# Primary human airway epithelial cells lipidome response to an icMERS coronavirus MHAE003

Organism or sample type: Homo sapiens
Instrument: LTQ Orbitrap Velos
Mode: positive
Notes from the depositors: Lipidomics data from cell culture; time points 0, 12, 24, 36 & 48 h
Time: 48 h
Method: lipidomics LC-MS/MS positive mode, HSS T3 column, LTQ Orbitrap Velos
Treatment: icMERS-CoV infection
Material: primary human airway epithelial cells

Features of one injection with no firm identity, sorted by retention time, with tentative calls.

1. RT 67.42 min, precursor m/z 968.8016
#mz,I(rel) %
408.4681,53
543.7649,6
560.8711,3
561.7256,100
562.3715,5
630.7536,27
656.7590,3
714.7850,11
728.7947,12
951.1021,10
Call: Ion formula probably C57H111NO8P+. This scan alone may not settle the call.

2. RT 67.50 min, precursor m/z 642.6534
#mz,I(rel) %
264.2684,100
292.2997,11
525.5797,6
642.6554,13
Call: Ion formula probably C44H84NO+. Another ion of the same compound would help confirm this.
Peak assignments: m/z 264.2684 C18H34N+; m/z 292.2997 C20H38N+; m/z 642.6554 precursor

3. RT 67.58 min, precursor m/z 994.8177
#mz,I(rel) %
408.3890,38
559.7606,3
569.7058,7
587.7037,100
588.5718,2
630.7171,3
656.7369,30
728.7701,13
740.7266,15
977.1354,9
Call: Ion formula probably C59H113NO8P+. This scan alone may not settle the call.

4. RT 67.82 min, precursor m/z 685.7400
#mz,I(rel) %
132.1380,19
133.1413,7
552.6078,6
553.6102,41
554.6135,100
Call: Reads as inorganic or metal-containing ion. This scan alone may not settle the call.

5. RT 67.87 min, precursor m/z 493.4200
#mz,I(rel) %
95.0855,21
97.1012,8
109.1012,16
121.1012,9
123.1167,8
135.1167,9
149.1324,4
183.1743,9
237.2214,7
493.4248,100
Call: Ion formula probably C29H58NaO4+. May be an in-source fragment.
Peak assignments: m/z 95.0855 C7H11+; m/z 97.1012 C7H13+; m/z 109.1012 C8H13+; m/z 121.1012 C9H13+; m/z 123.1167 C9H15+; m/z 135.1167 C10H15+; m/z 149.1324 C11H17+; m/z 183.1743 C12H23O+; m/z 237.2214 C16H29O+; m/z 493.4248 precursor

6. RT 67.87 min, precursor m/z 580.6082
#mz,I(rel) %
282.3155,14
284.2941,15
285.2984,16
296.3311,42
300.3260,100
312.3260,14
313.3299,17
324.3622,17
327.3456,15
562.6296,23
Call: Reads as inorganic or metal-containing ion. This scan alone may not settle the call.

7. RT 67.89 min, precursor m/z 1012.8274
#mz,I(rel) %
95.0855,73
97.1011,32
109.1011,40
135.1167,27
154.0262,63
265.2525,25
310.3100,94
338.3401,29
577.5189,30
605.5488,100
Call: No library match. No formula scored well. Fragments with one fitting formula: 135.1167 C10H15+, 109.1011 C8H13+, 97.1011 C7H13+, 95.0855 C7H11+.

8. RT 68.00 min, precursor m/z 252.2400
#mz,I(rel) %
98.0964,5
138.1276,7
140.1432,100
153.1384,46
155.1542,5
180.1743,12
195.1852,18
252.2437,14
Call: C15H30N3+; most likely C15H29N3 as [M+H]+. No structure assigned.
Peak assignments: m/z 98.0964 C6H12N+; m/z 138.1276 C9H16N+; m/z 140.1432 C9H18N+; m/z 153.1384 C9H17N2+ (loss of C6H13N); m/z 155.1542 C9H19N2+ (loss of C6H11N); m/z 180.1743 C12H22N+ (loss of C3H8N2); m/z 195.1852 C12H23N2+ (loss of C3H7N); m/z 252.2437 precursor

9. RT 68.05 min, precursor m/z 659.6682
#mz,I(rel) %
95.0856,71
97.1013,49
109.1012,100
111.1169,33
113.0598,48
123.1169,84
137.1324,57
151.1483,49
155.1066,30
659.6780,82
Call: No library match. Ranked ion formulas (unconfirmed): C45H87O2+, score 0.88. If C45H87O2+: fragments: 155.1066 C9H15O2+, 151.1483 C11H19+, 137.1324 C10H17+, 123.1169 C9H15+, 113.0598 C6H9O2+, 111.1169 C8H15+, 109.1012 C8H13+, 97.1013 C7H13+, 95.0856 C7H11+.

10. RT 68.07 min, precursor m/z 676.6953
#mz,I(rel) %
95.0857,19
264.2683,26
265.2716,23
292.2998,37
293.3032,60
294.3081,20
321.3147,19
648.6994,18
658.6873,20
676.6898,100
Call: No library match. No formula scored well. Neutral losses: H2O to 658.6873, CO to 648.6994. Fragments with one fitting formula: 95.0857 C7H11+.

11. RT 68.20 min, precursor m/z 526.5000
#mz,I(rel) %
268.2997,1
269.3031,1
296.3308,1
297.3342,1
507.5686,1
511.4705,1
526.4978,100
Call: Reads as inorganic or metal-containing ion. This scan alone may not settle the call.

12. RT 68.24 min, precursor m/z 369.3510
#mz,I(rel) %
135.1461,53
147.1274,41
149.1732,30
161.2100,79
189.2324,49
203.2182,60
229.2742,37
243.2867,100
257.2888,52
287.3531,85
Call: The ion is C27H45+. This scan alone may not settle the call. Some main peaks are unassigned, so the spectrum may be mixed.

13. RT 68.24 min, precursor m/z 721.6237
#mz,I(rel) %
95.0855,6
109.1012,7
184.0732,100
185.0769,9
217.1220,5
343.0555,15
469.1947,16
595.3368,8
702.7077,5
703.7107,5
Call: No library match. No formula scored well. Fragments with one fitting formula: 109.1012 C8H13+, 95.0855 C7H11+.

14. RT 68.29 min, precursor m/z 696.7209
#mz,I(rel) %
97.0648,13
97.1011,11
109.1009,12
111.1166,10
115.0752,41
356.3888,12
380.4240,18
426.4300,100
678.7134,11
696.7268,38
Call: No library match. Ranked ion formulas (unconfirmed): C45H94NO3+, score 0.80. Top candidate: [M+H]+ of C45H93NO3. If C45H94NO3+: peaks explained: 678.7134 C45H92NO2+, 426.4300 C27H56NO2+, 380.4240 C26H54N+, 356.3888 C23H50NO+, 115.0752 C6H11O2+, 111.1166 C8H15+, 109.1009 C8H13+, 97.1011 C7H13+, 97.0648 C6H9O+. Neutral losses: H2O to 678.7134.

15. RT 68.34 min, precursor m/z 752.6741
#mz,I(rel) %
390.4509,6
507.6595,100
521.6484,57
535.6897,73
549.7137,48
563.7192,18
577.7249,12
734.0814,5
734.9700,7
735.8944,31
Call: The ion is C46H90NO6+. This scan alone may not settle the call. Some main peaks are unassigned, so the spectrum may be mixed.

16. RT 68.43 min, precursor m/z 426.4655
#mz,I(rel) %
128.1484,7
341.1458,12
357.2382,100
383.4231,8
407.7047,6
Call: The ion is C28H60NO+. This scan alone may not settle the call.

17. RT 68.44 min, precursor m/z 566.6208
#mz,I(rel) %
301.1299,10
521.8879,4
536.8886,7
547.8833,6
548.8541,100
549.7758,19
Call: Reads as inorganic or metal-containing ion.

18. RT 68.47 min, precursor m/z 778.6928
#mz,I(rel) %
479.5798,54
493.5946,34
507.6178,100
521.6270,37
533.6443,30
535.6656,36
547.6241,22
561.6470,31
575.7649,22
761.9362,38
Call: The ion is C48H92NO6+. This scan alone may not settle the call.

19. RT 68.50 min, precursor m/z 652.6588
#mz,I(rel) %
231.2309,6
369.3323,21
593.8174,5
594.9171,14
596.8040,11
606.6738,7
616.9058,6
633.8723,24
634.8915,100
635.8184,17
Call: The ion is C42H86NO3+. This scan alone may not settle the call.

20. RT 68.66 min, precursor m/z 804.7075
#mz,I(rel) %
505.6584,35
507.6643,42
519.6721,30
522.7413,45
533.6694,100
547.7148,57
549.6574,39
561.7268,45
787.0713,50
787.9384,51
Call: The ion is C50H94NO6+. This scan alone may not settle the call.

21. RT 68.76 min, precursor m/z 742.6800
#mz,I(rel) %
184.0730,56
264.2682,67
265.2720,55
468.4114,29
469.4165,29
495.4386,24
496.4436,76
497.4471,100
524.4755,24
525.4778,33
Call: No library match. No formula scored well.

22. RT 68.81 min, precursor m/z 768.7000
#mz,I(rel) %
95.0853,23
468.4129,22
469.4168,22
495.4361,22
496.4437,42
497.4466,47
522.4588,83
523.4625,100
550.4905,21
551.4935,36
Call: Ion formula probably C47H92NO6+. What was isolated is the M+2 isotope of that ion.

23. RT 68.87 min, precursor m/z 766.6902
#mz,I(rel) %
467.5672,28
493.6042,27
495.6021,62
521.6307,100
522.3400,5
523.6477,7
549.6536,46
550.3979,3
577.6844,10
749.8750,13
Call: The ion is C47H92NO6+. This scan alone may not settle the call.

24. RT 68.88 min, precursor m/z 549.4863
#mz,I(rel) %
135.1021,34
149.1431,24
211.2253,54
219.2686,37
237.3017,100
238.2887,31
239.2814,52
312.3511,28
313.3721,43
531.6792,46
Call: The ion is C35H65O4+. This scan alone may not settle the call.

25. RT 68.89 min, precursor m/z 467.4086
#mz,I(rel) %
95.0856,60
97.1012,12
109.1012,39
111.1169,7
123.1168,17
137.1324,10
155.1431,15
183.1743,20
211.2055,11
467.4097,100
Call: Ion formula probably C29H55O4+. Likely class: Glycerolipids.
Peak assignments: m/z 95.0856 C7H11+; m/z 97.1012 C7H13+; m/z 109.1012 C8H13+; m/z 111.1169 C8H15+; m/z 123.1168 C9H15+; m/z 137.1324 C10H17+; m/z 155.1431 C10H19O+; m/z 183.1743 C12H23O+; m/z 211.2055 C14H27O+; m/z 467.4097 precursor

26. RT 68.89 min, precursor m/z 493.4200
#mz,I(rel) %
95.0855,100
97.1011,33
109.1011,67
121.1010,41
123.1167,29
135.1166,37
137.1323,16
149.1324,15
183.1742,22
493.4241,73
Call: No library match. Ranked ion formulas (unconfirmed): C26H57N2O6+, score 0.09. Fragments with one fitting formula: 149.1324 C11H17+, 137.1323 C10H17+, 135.1166 C10H15+, 123.1167 C9H15+, 121.1010 C9H13+, 109.1011 C8H13+, 97.1011 C7H13+, 95.0855 C7H11+.

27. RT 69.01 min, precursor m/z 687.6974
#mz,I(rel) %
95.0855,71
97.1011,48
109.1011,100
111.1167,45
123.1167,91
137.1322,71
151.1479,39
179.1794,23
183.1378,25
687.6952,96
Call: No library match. Ranked ion formulas (unconfirmed): C47H91O2+, score 0.51. If C47H91O2+: peaks explained: 183.1378 C11H19O2+, 179.1794 C13H23+, 151.1479 C11H19+, 137.1322 C10H17+, 123.1167 C9H15+, 111.1167 C8H15+, 109.1011 C8H13+, 97.1011 C7H13+, 95.0855 C7H11+.

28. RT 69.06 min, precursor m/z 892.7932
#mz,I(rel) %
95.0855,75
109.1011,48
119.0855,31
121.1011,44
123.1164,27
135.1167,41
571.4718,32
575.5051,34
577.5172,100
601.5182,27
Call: C55H106NO7+; most likely C55H102O7 as [M+NH4]+. No structure assigned.
Possible structures for C55H102O7 [M+NH4]+ (probability): 0.10 CCCCCC=CCC=CCCCCCCCC(=O)OCC(O)COC(=O)CCCC(CCCCCCCCCCCCC)OC(=O)CCCCCCCCCCCCCCC; 0.05 CCCCCC=CCC=CCCCCCCCC(=O)OCC(CO)OC(=O)CCCCCC(CCCCCCCCCCC)OC(=O)CCCCCCCCCCCCCCC; 0.04 CCCCCC=CCC=CCCCCCCCC(=O)OCC(CO)OC(=O)CCCC(CCCCCCCCCCCCC)OC(=O)CCCCCCCCCCCCCCC; 0.04 CCCCCC=CCC=CCCCCCCCC(=O)OCC(CO)OC(=O)CCCCCCCC(CCCCCCCCC)OC(=O)CCCCCCCCCCCCCCC; 0.77 not listed
Peak assignments: m/z 95.0855 C7H11+; m/z 109.1011 C8H13+; m/z 119.0855 C9H11+; m/z 121.1011 C9H13+; m/z 123.1164 C9H15+; m/z 135.1167 C10H15+; m/z 575.5051 C37H67O4+; m/z 577.5172 C37H69O4+

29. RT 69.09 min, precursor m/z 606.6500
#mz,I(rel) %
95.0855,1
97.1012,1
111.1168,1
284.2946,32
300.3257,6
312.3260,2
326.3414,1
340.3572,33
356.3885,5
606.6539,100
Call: Ion formula probably C41H84NO+.
Possible structures for C41H83NO [M+H]+ (probability): 0.07 CCCCCCCCCCCCCCCCCCCCCC(=O)NCCCCCCCCCCCCCCCCCCC (in silico); 0.05 CCCCCCCCCCCCCCCCCCCCCCCNC(=O)CCCCCCCCCCCCCCCCC (in silico); 0.88 not listed
Peak assignments: m/z 97.1012 C7H13+; m/z 284.2946 C18H38NO+; m/z 300.3257 C19H42NO+; m/z 312.3260 C20H42NO+; m/z 340.3572 C22H46NO+; m/z 356.3885 C23H50NO+; m/z 606.6539 precursor

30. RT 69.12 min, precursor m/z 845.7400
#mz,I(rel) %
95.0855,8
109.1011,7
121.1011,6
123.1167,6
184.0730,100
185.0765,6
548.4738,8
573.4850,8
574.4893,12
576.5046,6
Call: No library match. No formula scored well. Fragments with one fitting formula: 123.1167 C9H15+, 121.1011 C9H13+, 109.1011 C8H13+, 95.0855 C7H11+.

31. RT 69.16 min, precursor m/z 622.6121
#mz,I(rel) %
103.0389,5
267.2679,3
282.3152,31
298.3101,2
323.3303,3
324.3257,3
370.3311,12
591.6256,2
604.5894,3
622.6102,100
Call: Ion formula probably C40H80NO3+. This scan alone may not settle the call.
Peak assignments: m/z 103.0389 C4H7O3+; m/z 267.2679 C18H35O+; m/z 282.3152 C19H40N+; m/z 298.3101 C19H40NO+; m/z 323.3303 C22H43O+; m/z 324.3257 C21H42NO+; m/z 370.3311 C22H44NO3+; m/z 622.6102 precursor

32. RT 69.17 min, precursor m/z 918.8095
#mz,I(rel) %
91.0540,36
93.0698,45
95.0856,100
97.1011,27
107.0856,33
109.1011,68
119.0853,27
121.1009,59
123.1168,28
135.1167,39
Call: Ion formula probably C57H108NO7+.
Peak assignments: m/z 91.0540 C7H7+; m/z 93.0698 C7H9+; m/z 95.0856 C7H11+; m/z 97.1011 C7H13+; m/z 107.0856 C8H11+; m/z 109.1011 C8H13+; m/z 119.0853 C9H11+; m/z 121.1009 C9H13+; m/z 123.1168 C9H15+; m/z 135.1167 C10H15+

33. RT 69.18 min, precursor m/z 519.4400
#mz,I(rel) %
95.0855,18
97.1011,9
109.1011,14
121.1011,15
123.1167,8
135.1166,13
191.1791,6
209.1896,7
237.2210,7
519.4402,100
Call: C33H59O4+; most likely C33H60O5 as [M+H-H2O]+. No structure assigned. Likely class: Glycerolipids.
Peak assignments: m/z 95.0855 C7H11+; m/z 97.1011 C7H13+; m/z 109.1011 C8H13+; m/z 121.1011 C9H13+; m/z 123.1167 C9H15+; m/z 135.1166 C10H15+; m/z 191.1791 C14H23+; m/z 209.1896 C14H25O+; m/z 237.2210 C16H29O+; m/z 519.4402 precursor

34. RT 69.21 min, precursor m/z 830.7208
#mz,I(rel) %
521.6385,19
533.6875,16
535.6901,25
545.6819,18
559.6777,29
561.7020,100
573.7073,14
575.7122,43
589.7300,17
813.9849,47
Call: The ion is C52H96NO6+. This scan alone may not settle the call.
